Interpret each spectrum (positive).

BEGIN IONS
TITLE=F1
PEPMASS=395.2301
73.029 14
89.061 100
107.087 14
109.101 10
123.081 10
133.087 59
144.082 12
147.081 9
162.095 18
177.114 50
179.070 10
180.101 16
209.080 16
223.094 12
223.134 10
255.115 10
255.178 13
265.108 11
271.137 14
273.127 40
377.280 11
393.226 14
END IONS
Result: Low-mass fragments fit 107.087 C8H11+, 89.061 C4H9O2+, 73.029 C3H5O2+. Often a marker: 89.061 (polyethylene glycol unit); isomers are possible. Elutes at 251 s.

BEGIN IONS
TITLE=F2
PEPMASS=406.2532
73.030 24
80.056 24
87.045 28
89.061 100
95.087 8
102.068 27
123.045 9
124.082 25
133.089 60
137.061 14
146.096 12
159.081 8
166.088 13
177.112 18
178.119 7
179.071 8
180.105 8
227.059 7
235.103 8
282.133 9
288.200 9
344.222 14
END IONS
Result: Low-mass fragments fit 95.087 C7H11+, 89.061 C4H9O2+, 87.045 C4H7O2+, 73.030 C3H5O2+. Often a marker: 89.061 (polyethylene glycol unit); isomers are possible. Elutes at 254 s.

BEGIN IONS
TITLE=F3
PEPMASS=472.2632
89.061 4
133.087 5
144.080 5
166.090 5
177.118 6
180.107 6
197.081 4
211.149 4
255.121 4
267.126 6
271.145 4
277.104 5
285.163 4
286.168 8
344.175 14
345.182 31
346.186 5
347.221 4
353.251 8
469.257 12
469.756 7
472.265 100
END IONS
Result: Ion formula probably C27H38NO6+. This spectrum alone may not be enough to confirm it. Elutes at 262 s.

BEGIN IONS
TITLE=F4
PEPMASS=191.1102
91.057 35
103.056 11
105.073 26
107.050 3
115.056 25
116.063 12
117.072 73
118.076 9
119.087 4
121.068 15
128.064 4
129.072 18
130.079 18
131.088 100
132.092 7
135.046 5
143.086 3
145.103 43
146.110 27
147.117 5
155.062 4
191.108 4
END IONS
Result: Candidate ion formulas, none certain: C9H19O2S+, score 0.78. Top candidate: [M+H]+ of C9H18O2S. Losses from the precursor: C2H4O2 to 131.088. Elutes at 266 s.

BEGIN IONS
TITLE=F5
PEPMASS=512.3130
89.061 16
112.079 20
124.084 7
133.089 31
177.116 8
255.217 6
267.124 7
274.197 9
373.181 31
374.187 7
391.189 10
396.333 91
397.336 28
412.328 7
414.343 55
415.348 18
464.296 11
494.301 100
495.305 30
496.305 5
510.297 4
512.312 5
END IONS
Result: Losses from the precursor: H2O to 494.301. Low-mass fragments fit 89.061 C4H9O2+. Often a marker: 89.061 (polyethylene glycol unit); isomers are possible. Elutes at 268 s.

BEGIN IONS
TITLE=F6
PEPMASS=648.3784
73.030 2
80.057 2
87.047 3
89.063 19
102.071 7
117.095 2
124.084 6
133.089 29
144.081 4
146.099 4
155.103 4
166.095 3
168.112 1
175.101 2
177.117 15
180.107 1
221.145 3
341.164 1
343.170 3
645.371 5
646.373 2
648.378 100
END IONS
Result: Ion formula probably C28H58NO15+. This spectrum alone may not be enough to confirm it. Elutes at 281 s.

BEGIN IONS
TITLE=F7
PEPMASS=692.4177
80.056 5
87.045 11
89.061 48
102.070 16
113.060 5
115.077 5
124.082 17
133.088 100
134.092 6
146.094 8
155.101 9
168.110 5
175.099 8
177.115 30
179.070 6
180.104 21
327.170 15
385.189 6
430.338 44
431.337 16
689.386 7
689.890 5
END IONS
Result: Low-mass fragments fit 89.061 C4H9O2+, 87.045 C4H7O2+. Often a marker: 89.061 (polyethylene glycol unit); isomers are possible. Elutes at 286 s.

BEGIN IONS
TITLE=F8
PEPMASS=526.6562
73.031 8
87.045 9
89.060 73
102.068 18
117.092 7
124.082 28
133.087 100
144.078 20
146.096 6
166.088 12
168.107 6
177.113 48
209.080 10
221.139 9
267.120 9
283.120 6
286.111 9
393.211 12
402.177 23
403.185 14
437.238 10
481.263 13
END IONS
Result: Low-mass fragments fit 89.060 C4H9O2+, 87.045 C4H7O2+. Often a marker: 89.060 (polyethylene glycol unit); isomers are possible. Elutes at 292 s.

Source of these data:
Species named by the depositors: Homo sapiens
Mass spectrometer: maXis
Method: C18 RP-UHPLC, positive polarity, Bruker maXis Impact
Extract: ethanol
Study: CIAO C18-LC-MS/MS Positive Polarity
